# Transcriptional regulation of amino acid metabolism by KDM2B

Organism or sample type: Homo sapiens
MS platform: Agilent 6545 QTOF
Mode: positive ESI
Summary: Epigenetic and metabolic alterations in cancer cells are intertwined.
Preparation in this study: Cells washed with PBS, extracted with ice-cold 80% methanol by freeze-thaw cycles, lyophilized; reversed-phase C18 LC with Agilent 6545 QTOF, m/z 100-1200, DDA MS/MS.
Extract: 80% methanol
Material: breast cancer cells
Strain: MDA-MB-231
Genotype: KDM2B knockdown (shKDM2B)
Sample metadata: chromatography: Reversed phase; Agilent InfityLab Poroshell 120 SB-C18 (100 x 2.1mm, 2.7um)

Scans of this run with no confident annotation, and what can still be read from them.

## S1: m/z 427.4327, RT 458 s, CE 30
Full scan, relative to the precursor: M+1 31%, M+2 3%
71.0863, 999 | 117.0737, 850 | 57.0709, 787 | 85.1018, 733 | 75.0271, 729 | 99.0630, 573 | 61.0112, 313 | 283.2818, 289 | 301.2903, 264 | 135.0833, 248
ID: Fragments with one fitting formula: 85.1018 C6H13+, 71.0863 C5H11+. No formula scored well. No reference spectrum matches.

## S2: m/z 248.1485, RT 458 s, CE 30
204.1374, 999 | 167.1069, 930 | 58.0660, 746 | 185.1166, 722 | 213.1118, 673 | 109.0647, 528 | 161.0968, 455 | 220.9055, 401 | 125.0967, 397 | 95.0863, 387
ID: Ion formula C11H22NO5+; adduct and structure open. A better scan would help confirm this.

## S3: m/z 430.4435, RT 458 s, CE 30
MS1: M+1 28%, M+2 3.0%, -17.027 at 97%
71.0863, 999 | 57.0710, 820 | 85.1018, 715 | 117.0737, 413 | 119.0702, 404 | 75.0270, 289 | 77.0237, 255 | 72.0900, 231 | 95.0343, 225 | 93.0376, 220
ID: Fragments with one fitting formula: 119.0702 C5H11O3+, 85.1018 C6H13+, 77.0237 C2H5O3+, 71.0863 C5H11+. No formula scored well. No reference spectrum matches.

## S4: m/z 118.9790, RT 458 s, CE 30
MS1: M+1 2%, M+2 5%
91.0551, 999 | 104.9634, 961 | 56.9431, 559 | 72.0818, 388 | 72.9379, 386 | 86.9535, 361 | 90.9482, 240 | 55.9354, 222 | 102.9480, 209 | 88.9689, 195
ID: Likely inorganic or metal-containing ion.

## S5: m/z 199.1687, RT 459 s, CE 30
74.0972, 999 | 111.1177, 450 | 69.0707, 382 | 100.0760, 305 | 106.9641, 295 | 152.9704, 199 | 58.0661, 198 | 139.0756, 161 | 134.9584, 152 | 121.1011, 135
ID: Likely formula C12H22O2 ([M+H]+, ion C12H23O2+). Some main peaks are unassigned, so the spectrum may be mixed.

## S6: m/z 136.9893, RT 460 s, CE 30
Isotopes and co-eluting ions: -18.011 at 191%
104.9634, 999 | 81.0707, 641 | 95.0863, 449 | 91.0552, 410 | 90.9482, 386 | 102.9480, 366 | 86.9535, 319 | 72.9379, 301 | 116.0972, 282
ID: Probably not a sample metabolite as such: iron adduct ion, FeC2H9O3+.

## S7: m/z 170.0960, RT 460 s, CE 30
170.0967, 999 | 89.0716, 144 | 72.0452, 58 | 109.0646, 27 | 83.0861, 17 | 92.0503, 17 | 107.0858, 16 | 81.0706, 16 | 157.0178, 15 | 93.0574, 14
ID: Ion formula C12H12N+; adduct and structure open.

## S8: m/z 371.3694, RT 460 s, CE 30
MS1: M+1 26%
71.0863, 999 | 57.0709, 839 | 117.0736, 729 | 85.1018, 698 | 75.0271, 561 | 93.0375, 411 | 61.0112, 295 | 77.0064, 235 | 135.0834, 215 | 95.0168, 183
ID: Fragments with one fitting formula: 85.1018 C6H13+, 71.0863 C5H11+. No formula scored well. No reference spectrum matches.
